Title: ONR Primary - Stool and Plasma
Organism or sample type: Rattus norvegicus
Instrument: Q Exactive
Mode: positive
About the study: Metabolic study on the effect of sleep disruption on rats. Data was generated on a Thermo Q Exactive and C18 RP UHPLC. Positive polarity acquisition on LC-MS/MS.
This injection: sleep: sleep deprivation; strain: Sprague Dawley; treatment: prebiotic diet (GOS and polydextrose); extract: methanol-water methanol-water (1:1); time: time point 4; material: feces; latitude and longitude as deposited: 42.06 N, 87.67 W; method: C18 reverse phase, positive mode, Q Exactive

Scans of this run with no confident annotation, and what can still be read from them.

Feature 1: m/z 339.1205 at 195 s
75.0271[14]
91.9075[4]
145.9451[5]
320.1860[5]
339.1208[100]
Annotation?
The ion is C18H20NaO5+. Another ion of the same compound would help confirm this.

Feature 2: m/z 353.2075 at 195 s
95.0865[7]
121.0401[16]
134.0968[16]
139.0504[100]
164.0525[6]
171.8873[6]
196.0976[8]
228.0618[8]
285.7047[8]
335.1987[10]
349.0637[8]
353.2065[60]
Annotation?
Neutral losses: H2O to 335.1987. Candidate ion formulas, none certain: C18H29N2O5+ (score 0.89, explains 67%). The first would be C18H28N2O5 as [M+H]+. Assuming C18H29N2O5+: main product ions: 335.1987 C18H27N2O4+, 196.0976 C10H14NO3+, 139.0504 C6H7N2O2+, 134.0968 C9H12N+, 121.0401 C6H5N2O+, 95.0865 C7H11+.

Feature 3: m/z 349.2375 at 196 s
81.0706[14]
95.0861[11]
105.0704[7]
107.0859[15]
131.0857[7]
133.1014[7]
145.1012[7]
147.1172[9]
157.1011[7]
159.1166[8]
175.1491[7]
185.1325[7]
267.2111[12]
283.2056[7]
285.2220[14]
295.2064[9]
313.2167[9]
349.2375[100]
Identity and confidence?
[M+H]+ of C21H32O4; a weak lead is Alfadolone, CC12CC(=O)C3C(CCC4CC(O)CCC43C)C1CCC2C(=O)CO or something close to it. Confidence 0.59.
Possible structures for C21H32O4 [M+H]+ (probability): Alfadolone, CC12CC(=O)C3C(CCC4CC(O)CCC43C)C1CCC2C(=O)CO (40%) | CC(=O)C1(O)CCC2C3CCC4CC(O)CCC4(C)C3C(=O)CC21C (10%) | CC12CC(C(=O)O)C(=O)CC1CCC1C2CCC2(C)C1CCC2(C)O (4%) | 17alpha,21-Dihydroxypregnenolone, CC12CCC(O)CC1=CCC1C2CCC2(C)C1CCC2(O)C(=O)CO (3%) | CC12CCC(O)CC1CCC1C2CCC2(C)C1CC1OC12C(=O)CO (3%) | something else (40%)
Peak formulas, by exact mass: 349.2375 = C21H33O4+ (precursor) | 313.2167 = C21H29O2+ loss of 2 H2O | 295.2064 = C21H27O+ loss of 3 H2O | 285.2220 = C20H29O+ loss of CH2O2 + H2O | 283.2056 = C20H27O+ loss of CH6O3 | 267.2111 = C20H27+ loss of CH6O4 | 185.1325 = C14H17+ | 175.1491 = C13H19+ | 159.1166 = C12H15+ | 157.1011 = C12H13+ | 147.1172 = C11H15+ | 145.1012 = C11H13+ | 133.1014 = C10H13+ | 131.0857 = C10H11+ | 107.0859 = C8H11+ | 105.0704 = C8H9+ | 95.0861 = C7H11+ | 81.0706 = C6H9+

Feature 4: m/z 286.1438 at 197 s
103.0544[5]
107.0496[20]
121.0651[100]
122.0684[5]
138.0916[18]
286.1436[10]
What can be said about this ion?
Likely 3-(4-hydroxyphenyl)-N-[2-(4-hydroxyphenyl)ethyl]propanamide, O=C(CCc1ccc(O)cc1)NCCc1ccc(O)cc1 (C17H19NO3, [M+H]+). Class: Phenols. Confidence 0.72.
Possible structures for C17H19NO3 [M+H]+ (probability): 3-(4-hydroxyphenyl)-N-[2-(4-hydroxyphenyl)ethyl]propanamide, O=C(CCc1ccc(O)cc1)NCCc1ccc(O)cc1 (72%) | something else (28%)
Peak formulas, by exact mass: 286.1436 = C17H20NO3+ (precursor) | 138.0916 = C8H12NO+ from *NCCc1ccc(O)cc1 | 121.0651 = C8H9O+ from *CCc1ccc(O)cc1 | 107.0496 = C7H7O+ hydroxybenzyl | 103.0544 = C8H7+

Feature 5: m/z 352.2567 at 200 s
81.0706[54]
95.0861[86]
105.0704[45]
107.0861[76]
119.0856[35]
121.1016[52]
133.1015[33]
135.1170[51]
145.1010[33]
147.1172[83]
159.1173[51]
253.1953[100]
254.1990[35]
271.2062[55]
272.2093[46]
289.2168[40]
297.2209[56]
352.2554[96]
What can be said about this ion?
Ion C21H35O4+, likely [M+H]+ of C21H34O4; structure open. What was isolated is the M+1 isotope of that ion. Confidence 0.77.

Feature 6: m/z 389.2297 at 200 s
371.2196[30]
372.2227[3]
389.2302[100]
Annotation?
Tentatively Arbaprostil, CCCCCC(C)(O)C=CC1C(O)CC(=O)C1CC=CCCCC(=O)O (C21H34O5, [M+Na]+). Confidence 0.65.
Possible structures for C21H34O5 [M+Na]+ (probability): Arbaprostil, CCCCCC(C)(O)C=CC1C(O)CC(=O)C1CC=CCCCC(=O)O (65%) | Prostaglandin E2 methyl ester, CCCCCC(O)C=CC1C(O)CC(=O)C1CC=CCCCC(=O)OC (4%) | CCCCCC(O)C=CC1C(CCCCCCC(=O)O)=C(C=O)CC1O (3%) | something else (28%)
Peak formulas, by exact mass: 389.2302 = C21H34NaO5+ (precursor) | 371.2196 = C21H32NaO4+ loss of H2O

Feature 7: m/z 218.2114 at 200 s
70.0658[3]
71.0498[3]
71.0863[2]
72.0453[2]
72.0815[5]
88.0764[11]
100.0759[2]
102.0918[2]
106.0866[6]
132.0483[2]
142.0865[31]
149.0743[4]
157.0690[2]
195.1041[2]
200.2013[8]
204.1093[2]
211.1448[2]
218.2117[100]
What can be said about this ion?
The ion is C12H28NO2+. Confidence 0.96.
Peak formulas, by exact mass: 218.2117 = C12H28NO2+ (precursor) | 200.2013 = C12H26NO+ loss of H2O | 71.0863 = C5H11+ | 71.0498 = C4H7O+

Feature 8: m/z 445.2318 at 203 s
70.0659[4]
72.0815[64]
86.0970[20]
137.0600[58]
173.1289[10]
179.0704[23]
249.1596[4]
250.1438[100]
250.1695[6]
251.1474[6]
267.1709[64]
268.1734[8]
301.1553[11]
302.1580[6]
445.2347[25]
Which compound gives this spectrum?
Tentatively JBIR-94, COc1cc(CCC(=O)NCCCCNC(=O)CCc2ccc(O)c(OC)c2)ccc1O (C24H32N2O6, [M+H]+). Confidence 0.69.
Possible structures for C24H32N2O6 [M+H]+ (probability): JBIR-94, COc1cc(CCC(=O)NCCCCNC(=O)CCc2ccc(O)c(OC)c2)ccc1O (69%) | something else (31%)
Peak formulas, by exact mass: 445.2347 = C24H33N2O6+ (precursor) | 301.1553 = C17H21N2O3+ | 267.1709 = C14H23N2O3+ | 250.1438 = C14H20NO3+ | 249.1596 = C14H21N2O2+ | 179.0704 = C10H11O3+ | 173.1289 = C8H17N2O2+ | 137.0600 = C8H9O2+ | 86.0970 = C5H12N+ | 72.0815 = C4H10N+ | 70.0659 = C4H8N+
